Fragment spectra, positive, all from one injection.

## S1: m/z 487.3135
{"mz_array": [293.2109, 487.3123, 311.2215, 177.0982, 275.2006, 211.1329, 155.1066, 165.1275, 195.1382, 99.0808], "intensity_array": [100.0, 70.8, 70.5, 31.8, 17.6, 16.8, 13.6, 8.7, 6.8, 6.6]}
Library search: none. No formula scored well. Small ions: 165.1275 C11H17O+, 99.0808 C6H11O+. Observed at 5.1 min.

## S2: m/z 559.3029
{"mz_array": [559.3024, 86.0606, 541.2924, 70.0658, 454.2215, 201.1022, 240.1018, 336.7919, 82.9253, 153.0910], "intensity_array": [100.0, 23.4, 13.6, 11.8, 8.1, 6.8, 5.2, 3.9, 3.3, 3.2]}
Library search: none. Ranked ion formulas (unconfirmed): C30H43N2O8+ (77% of fragment height). Precursor loses H2O to 541.2924. Small ions: 86.0606 C4H8NO+, 70.0658 C4H8N+. Observed at 5.0 min.

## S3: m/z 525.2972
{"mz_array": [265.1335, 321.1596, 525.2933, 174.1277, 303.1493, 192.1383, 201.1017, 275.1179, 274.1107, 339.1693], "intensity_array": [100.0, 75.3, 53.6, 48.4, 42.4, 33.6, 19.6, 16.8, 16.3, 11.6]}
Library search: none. Ranked ion formulas (unconfirmed): C30H41N2O6+ (97% of fragment height). Small ions: 174.1277 C12H16N+. Observed at 5.1 min.

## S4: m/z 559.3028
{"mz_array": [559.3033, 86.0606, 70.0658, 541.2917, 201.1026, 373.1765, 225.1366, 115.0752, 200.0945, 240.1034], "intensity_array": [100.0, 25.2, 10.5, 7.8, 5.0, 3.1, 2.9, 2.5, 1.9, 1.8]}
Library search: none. Ranked ion formulas (unconfirmed): C30H43N2O8+ (95% of fragment height). Precursor loses H2O to 541.2917. Small ions: 86.0606 C4H8NO+, 70.0658 C4H8N+. Observed at 5.1 min.

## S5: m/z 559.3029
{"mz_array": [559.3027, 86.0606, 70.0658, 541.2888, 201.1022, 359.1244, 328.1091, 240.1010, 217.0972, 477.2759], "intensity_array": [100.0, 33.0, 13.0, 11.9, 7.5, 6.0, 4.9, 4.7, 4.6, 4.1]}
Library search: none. Ranked ion formulas (unconfirmed): C30H43N2O8+ (78% of fragment height). Small ions: 86.0606 C4H8NO+, 70.0658 C4H8N+. Observed at 5.0 min.

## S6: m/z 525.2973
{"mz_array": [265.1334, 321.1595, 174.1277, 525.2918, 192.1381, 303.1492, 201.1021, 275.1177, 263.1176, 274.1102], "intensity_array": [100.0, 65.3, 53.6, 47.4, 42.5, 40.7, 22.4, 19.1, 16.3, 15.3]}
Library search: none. Ranked ion formulas (unconfirmed): C30H41N2O6+ (93% of fragment height). Small ions: 174.1277 C12H16N+. Observed at 5.0 min.

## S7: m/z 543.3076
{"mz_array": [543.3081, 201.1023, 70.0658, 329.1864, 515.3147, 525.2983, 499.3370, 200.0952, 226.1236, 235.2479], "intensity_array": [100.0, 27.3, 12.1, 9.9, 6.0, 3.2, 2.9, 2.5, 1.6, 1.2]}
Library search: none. Ranked ion formulas (unconfirmed): C30H43N2O7+ (80% of fragment height). If right, neutral C30H42N2O7, [M+H]+. If C30H43N2O7+: assigned ions: 525.2983 C30H41N2O6+, 515.3147 C29H43N2O6+, 329.1864 C19H25N2O3+, 226.1236 C15H16NO+, 201.1023 C12H13N2O+, 70.0658 C4H8N+. Precursor loses H2O to 525.2983, CO to 515.3147. Observed at 5.0 min.

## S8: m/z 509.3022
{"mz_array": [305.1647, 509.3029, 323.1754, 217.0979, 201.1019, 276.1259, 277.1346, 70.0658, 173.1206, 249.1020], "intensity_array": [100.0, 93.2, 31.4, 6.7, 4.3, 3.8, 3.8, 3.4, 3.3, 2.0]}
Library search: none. Ranked ion formulas (unconfirmed): C30H41N2O5+ (77% of fragment height). Observed at 5.0 min.

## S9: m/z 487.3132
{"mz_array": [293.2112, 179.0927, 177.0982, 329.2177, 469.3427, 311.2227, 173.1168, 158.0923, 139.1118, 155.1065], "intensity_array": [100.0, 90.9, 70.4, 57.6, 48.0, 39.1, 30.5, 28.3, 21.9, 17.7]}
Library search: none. No formula scored well. Small ions: 158.0923 C6H12N3O2+. Observed at 5.0 min.

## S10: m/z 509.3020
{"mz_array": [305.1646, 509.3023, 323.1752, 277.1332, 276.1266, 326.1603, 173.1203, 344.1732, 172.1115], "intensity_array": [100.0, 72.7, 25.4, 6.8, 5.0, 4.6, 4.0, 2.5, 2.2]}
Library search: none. Ranked ion formulas (unconfirmed): C30H41N2O5+ (90% of fragment height). Observed at 5.0 min.

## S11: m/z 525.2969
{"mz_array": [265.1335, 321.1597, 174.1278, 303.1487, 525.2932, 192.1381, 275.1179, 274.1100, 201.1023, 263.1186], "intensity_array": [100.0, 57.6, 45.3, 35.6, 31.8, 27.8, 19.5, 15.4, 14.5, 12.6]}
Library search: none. Ranked ion formulas (unconfirmed): C30H41N2O6+ (98% of fragment height). Small ions: 174.1278 C12H16N+. Observed at 5.0 min.

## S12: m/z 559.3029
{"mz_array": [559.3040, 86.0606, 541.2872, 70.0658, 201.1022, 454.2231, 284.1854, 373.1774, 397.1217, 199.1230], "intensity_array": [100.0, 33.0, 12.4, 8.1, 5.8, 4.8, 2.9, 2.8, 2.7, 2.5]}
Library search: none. No formula scored well. Small ions: 86.0606 C4H8NO+, 70.0658 C4H8N+. Observed at 5.1 min.

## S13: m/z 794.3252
{"mz_array": [191.0702, 193.0859, 209.0805, 163.0752, 167.0703, 181.0495, 263.0910, 137.0599, 151.0390, 181.0860], "intensity_array": [100.0, 58.4, 54.2, 41.3, 29.9, 26.1, 23.2, 22.6, 21.6, 19.7], "ann": ["C11H11O3+", "C11H13O3+", "C11H13O4+", "C10H11O2+", "C9H11O3+", "C9H9O4+", "C14H15O5+", "C8H9O2+", "C8H7O3+", "C10H13O3+"]}
Tentatively COc1cc(C(O)C(CO)Oc2c(OC)cc(C3OC(c4cc(OC)c(O)c(OC)c4)C4COCC34)cc2OC)ccc1OC1OC(CO)C(O)C(O)C1O or a related isomer (C38H48O17, [M+NH4]+). Confidence 0.51. Observed at 5.1 min.

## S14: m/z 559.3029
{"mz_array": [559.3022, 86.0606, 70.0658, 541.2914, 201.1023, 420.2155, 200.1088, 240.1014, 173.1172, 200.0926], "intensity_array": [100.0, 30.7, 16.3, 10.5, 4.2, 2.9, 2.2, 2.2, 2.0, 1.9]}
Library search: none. Ranked ion formulas (unconfirmed): C30H43N2O8+ (86% of fragment height). If right, neutral C30H42N2O8, [M+H]+. If C30H43N2O8+: fragments: 541.2914 C30H41N2O7+, 240.1014 C15H14NO2+, 201.1023 C12H13N2O+, 200.0926 C9H14NO4+, 173.1172 C9H17O3+, 86.0606 C4H8NO+, 70.0658 C4H8N+. Precursor loses H2O to 541.2914. Observed at 5.1 min.

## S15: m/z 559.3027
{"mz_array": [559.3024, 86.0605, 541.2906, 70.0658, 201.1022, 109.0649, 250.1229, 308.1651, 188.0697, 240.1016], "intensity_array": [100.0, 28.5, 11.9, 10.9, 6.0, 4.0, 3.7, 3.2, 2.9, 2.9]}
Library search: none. No formula scored well. Small ions: 109.0649 C7H9O+, 86.0605 C4H8NO+, 70.0658 C4H8N+. Observed at 5.0 min.

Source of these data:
Organism: Indigofera tinctoria
Mass spectrometer: Orbitrap Fusion
Study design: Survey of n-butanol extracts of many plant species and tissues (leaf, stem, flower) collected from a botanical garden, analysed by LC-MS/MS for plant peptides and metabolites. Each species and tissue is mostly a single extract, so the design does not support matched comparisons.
Setting: botanical garden, adult live plants
Data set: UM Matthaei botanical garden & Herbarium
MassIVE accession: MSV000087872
